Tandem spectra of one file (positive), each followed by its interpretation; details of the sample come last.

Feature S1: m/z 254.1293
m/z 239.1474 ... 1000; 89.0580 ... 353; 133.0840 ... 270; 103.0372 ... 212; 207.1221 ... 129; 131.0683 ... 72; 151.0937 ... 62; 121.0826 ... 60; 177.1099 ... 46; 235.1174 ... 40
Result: No confident formula. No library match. tR 111 s.

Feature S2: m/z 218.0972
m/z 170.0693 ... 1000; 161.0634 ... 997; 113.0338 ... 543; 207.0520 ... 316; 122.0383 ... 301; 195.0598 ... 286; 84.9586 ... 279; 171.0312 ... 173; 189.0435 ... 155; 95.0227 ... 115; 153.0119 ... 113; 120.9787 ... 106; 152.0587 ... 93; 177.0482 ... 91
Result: No confident formula. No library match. tR 132 s.

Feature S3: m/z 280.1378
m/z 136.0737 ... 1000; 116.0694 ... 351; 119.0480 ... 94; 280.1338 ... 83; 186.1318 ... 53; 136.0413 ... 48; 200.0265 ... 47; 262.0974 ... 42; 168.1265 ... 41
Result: Best ion formula, uncertain: C15H22NO2S+. A better scan would help confirm this. tR 76 s.
Peaks:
- 116.0694 C5H10NO2+ loss of C10H12S
- 119.0480 C8H7O+ loss of C7H15NOS
- 136.0413 C4H10NO2S+ loss of C11H12
- 136.0737 C8H10NO+ loss of C7H12OS
- 280.1338 C15H22NO2S+ (precursor)

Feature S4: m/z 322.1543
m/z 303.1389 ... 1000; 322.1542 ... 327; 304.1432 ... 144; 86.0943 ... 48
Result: Best ion formula, uncertain: C19H20N3O2+. A better scan would help confirm this. tR 121 s.

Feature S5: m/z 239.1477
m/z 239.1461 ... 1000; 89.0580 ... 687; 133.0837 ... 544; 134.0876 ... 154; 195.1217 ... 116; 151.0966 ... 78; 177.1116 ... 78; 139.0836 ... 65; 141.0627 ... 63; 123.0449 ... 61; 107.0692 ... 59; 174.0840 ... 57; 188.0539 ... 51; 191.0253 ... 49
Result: [M+H]+ of C10H22O6, probably pentaethylene glycol, OCCOCCOCCOCCOCCO. Class: Organooxygen compounds. A better scan would help confirm this. tR 105 s.
Chance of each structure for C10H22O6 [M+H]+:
- 0.86 pentaethylene glycol, OCCOCCOCCOCCOCCO
- 0.14 something else
Peaks:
- 89.0580 C4H9O2+ (piece *CCOCCO)
- 107.0692 C4H11O3+ (piece *OCCOCCO)
- 177.1116 C8H17O4+ (piece *CCOCCOCCOCCO)
- 195.1217 C8H19O5+ loss of C2H4O
- 239.1461 C10H23O6+ (precursor)

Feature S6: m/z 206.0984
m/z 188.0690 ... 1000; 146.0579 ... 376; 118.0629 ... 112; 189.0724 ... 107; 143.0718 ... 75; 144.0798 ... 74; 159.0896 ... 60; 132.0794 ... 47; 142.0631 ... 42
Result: Fragments with one fitting formula: 144.0798 C10H10N+. No confident formula. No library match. tR 88 s.

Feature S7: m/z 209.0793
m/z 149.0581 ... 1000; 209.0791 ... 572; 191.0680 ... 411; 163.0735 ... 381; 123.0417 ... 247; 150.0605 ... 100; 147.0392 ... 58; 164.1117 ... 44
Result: C11H13O4+; most likely C11H12O4 as [M+H]+. No structure assigned. A better scan would help confirm this. tR 133 s.
Chance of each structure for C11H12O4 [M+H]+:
- 0.15 5-(3,4-Dihydroxybenzyl)-4,5-dihydrofuran-2(3H)-one, O=C1CCC(Cc2ccc(O)c(O)c2)O1
- 0.04 5-[(2,3-dihydroxyphenyl)methyl]oxolan-2-one, O=C1CCC(Cc2cccc(O)c2O)O1
- 0.81 something else
Peaks:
- 149.0581 C9H9O2+ loss of C2H4O2
- 163.0735 C10H11O2+ loss of CH2O2
- 191.0680 C11H11O3+ loss of H2O
- 209.0791 C11H13O4+ (precursor)

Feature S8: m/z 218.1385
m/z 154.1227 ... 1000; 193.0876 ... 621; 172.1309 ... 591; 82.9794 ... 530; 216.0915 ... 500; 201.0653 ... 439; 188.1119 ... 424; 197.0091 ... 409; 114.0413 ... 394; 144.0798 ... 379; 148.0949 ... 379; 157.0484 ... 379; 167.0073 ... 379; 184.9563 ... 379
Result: Best ion formula, uncertain: C10H20NO4+. tR 116 s.

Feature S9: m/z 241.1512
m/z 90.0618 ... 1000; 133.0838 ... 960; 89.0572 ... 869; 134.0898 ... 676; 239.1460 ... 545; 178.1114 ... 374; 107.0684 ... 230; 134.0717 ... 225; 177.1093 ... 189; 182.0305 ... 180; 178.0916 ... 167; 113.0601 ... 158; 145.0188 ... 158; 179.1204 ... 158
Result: Fragments with one fitting formula: 107.0684 C4H11O3+. No confident formula. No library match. tR 110 s.

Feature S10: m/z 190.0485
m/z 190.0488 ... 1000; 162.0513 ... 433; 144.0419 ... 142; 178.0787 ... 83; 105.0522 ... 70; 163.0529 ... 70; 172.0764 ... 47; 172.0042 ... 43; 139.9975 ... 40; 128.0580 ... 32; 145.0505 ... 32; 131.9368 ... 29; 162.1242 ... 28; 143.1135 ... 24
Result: The ion is C10H8NO3+. A better scan would help confirm this. tR 112 s.

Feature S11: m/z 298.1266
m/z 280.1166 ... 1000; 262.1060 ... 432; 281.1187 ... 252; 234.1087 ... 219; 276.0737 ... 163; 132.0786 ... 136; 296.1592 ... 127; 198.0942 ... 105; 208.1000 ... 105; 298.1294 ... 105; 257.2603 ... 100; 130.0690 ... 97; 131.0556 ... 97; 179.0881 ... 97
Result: C14H20NO6+; most likely C14H19NO6 as [M+H]+. No structure assigned. A better scan would help confirm this. tR 49 s.
Chance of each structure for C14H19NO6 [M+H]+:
- 0.18 O=C(O)C(Cc1ccccc1)NCC1(O)OCC(O)C1O
- 0.08 O=C(O)C(Cc1ccccc1)NCC(=O)C(O)C(O)CO
- 0.74 something else
Peaks:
- 132.0786 C9H10N+ loss of C5H10O6
- 198.0942 C6H16NO6+ loss of C8H4
- 262.1060 C14H16NO4+ loss of 2 H2O
- 280.1166 C14H18NO5+ loss of H2O
- 298.1294 C14H20NO6+ (precursor)

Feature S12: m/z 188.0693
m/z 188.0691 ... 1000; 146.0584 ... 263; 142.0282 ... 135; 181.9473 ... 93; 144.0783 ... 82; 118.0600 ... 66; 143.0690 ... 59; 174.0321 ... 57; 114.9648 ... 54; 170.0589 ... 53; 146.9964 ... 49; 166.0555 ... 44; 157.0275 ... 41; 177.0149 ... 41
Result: Best ion formula, uncertain: C11H10NO2+. A better scan would help confirm this. tR 81 s.

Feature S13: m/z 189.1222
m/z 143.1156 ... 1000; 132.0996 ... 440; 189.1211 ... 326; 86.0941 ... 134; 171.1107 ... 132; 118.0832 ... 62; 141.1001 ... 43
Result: C8H17N2O3+; most likely C8H16N2O3 as [M+H]+. No structure assigned. A better scan would help confirm this. tR 49 s.
Chance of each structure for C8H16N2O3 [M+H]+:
- 0.30 Gly-Leu, CC(C)CC(NC(=O)CN)C(=O)O
- 0.07 Gly-Ile, CCC(C)C(NC(=O)CN)C(=O)O
- 0.63 something else
Peaks:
- 141.1001 C7H13N2O+ loss of CH4O2
- 143.1156 C7H15N2O+ loss of CH2O2
- 171.1107 C8H15N2O2+ loss of H2O
- 189.1211 C8H17N2O3+ (precursor)

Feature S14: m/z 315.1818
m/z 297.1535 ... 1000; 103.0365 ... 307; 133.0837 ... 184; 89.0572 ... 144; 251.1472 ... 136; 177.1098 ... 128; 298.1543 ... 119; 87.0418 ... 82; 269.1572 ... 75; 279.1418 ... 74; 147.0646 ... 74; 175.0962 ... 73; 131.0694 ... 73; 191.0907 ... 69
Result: Probably not a sample metabolite as such: magnesium adduct ion, MgC15H31O3S+. tR 130 s.

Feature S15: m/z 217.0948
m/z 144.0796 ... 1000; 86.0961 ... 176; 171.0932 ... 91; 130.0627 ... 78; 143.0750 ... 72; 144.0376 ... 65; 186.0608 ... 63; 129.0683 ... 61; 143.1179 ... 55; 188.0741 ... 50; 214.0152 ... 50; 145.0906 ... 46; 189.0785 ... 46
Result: Best ion formula, uncertain: C10H14N2NaO2+. tR 124 s.
Peaks:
- 86.0961 C5H12N+ loss of C5H2NNaO2
- 129.0683 C10H9+ loss of H5N2NaO2
- 144.0796 C10H10N+ loss of H4NNaO2

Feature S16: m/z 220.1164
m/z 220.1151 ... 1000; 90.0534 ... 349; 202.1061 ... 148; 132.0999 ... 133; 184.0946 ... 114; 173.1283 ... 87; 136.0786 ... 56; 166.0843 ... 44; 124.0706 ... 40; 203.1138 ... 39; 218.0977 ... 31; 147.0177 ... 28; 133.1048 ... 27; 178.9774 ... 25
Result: The ion is C9H18NO5+. A better scan would help confirm this. tR 55 s.
Chance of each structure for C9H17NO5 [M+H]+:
- 0.32 pantothenic acid, CC(C)(CO)C(O)C(=O)NCCC(=O)O
- 0.68 something else
Peaks:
- 90.0534 C3H8NO2+ loss of C6H10O3
- 132.0999 C6H14NO2+ loss of C3H4O3
- 166.0843 C9H12NO2+ loss of 3 H2O
- 184.0946 C9H14NO3+ loss of 2 H2O
- 202.1061 C9H16NO4+ loss of H2O
- 220.1151 C9H18NO5+ (precursor)

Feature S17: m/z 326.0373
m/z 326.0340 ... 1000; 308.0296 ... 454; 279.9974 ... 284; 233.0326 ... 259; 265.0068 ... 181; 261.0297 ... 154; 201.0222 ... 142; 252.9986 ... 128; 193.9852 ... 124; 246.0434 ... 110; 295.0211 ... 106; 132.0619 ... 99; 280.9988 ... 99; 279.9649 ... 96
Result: Best ion formula, uncertain: C11H12N5O3S2+. tR 122 s.

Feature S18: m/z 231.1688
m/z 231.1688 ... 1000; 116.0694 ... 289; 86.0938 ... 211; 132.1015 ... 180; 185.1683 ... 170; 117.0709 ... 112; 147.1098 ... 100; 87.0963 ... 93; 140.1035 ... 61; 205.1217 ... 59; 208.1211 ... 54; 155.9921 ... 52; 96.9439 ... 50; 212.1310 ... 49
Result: Best ion formula, uncertain: C11H23N2O3+. A better scan would help confirm this. tR 118 s.

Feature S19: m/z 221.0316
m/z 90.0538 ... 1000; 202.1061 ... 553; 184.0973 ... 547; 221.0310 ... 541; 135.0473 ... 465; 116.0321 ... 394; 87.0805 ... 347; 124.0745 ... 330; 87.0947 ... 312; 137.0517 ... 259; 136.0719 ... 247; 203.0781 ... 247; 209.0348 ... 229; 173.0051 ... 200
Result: Fragments with one fitting formula: 90.0538 C3H8NO2+. No confident formula. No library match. tR 57 s.

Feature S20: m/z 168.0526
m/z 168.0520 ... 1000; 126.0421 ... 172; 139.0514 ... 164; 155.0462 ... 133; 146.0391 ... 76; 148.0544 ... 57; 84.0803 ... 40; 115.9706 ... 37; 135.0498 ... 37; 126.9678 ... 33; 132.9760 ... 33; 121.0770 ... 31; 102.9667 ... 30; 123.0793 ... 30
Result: Neutral losses: C2H2O to 126.0421. No confident formula. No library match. tR 130 s.

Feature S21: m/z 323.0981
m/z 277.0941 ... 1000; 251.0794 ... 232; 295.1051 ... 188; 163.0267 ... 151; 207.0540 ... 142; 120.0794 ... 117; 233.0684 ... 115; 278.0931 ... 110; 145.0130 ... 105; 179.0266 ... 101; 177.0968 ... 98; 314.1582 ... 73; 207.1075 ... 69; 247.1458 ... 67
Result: Best ion formula, uncertain: C11H20N2O7P+. A better scan would help confirm this. tR 112 s.

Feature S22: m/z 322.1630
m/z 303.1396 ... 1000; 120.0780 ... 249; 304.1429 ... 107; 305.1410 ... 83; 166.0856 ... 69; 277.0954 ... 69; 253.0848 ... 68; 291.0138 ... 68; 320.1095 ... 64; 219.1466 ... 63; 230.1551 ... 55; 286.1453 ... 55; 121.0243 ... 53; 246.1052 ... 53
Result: Fragments with one fitting formula: 166.0856 C9H12NO2+. No confident formula. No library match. tR 118 s.

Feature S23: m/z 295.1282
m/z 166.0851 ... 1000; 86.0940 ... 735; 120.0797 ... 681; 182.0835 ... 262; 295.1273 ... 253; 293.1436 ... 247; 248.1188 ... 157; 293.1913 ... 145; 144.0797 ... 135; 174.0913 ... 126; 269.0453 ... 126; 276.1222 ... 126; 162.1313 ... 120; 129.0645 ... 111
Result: Tentatively Glutamylphenylalanine, NC(CCC(=O)NC(Cc1ccccc1)C(=O)O)C(=O)O (C14H18N2O5, [M+H]+). tR 120 s.

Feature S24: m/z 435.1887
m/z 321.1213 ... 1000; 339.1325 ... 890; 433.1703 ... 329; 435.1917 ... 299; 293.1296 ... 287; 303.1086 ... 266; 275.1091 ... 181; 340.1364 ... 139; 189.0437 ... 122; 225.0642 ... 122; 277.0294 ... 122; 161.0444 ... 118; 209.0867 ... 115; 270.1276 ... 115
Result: Best ion formula, uncertain: C23H28N2NaO5+. tR 134 s.
Peaks:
- 209.0867 C8H14N2NaO3+
- 270.1276 C11H21NNaO5+ loss of C12H7N
- 275.1091 C13H18NNaO4+•
- 303.1086 C17H16N2NaO2+ loss of C6H12O3

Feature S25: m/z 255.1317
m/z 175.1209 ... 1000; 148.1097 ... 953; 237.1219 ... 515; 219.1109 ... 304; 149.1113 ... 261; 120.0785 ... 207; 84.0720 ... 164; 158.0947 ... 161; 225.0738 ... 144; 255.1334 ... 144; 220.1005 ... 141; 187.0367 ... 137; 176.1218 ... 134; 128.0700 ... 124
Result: Best ion formula, uncertain: C10H20N2NaO4+. The call may need more than this one scan. tR 73 s.

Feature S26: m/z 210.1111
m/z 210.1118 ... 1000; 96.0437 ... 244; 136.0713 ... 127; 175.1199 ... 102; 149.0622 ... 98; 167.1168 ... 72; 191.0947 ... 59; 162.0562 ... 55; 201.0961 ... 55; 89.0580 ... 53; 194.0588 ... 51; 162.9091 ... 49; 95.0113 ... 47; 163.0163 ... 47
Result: Best ion formula, uncertain: C11H16NO3+. A better scan would help confirm this. tR 123 s.

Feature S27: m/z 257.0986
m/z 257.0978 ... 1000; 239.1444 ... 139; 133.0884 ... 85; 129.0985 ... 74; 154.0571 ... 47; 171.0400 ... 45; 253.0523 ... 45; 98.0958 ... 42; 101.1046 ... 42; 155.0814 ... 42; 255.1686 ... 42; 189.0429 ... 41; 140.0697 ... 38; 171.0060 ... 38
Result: Fragments with one fitting formula: 140.0697 C7H10NO2+, 98.0958 C6H12N+. No confident formula. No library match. tR 128 s.

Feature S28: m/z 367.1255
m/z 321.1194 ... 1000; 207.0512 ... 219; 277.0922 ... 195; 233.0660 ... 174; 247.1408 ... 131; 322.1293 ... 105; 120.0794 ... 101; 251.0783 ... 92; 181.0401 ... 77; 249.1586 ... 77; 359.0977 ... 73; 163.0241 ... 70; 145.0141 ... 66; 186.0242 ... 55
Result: C18H18F3N2O3+; most likely C18H17F3N2O3 as [M+H]+. No structure assigned. A better scan would help confirm this. tR 130 s.
Chance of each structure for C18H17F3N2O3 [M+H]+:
- 0.25 Ridogrel, O=C(O)CCCCON=C(c1cccnc1)c1cccc(C(F)(F)F)c1
- 0.75 something else
Peaks:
- 120.0794 C8H10N+
- 277.0922 C15H12F3N2+ loss of C3H6O3
- 321.1194 C17H16F3N2O+ loss of CH2O2

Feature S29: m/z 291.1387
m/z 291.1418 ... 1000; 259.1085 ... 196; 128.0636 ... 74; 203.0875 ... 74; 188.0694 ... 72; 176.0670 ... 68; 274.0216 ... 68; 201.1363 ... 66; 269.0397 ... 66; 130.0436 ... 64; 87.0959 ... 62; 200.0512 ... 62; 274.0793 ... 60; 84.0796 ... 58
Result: Fragments with one fitting formula: 84.0796 C5H10N+. Commonly read as 84.0796 (lysine or pipecolate immonium), though other structures fit. No confident formula. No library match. tR 120 s.

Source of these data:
Species: Homo sapiens
Acquired on: maXis impact HD
Preparation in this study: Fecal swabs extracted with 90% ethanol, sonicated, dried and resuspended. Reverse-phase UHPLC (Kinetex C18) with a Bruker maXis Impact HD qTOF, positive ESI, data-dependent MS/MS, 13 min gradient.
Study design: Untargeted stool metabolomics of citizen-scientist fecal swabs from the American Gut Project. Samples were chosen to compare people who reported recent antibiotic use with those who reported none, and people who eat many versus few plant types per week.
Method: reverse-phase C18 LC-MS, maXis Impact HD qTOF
Material: stool (fecal swab)
Extract: 90% ethanol-water
Title: American Gut Phase 1 - Metabolomics
Tags: human, stool, fecal, metabolome
MassIVE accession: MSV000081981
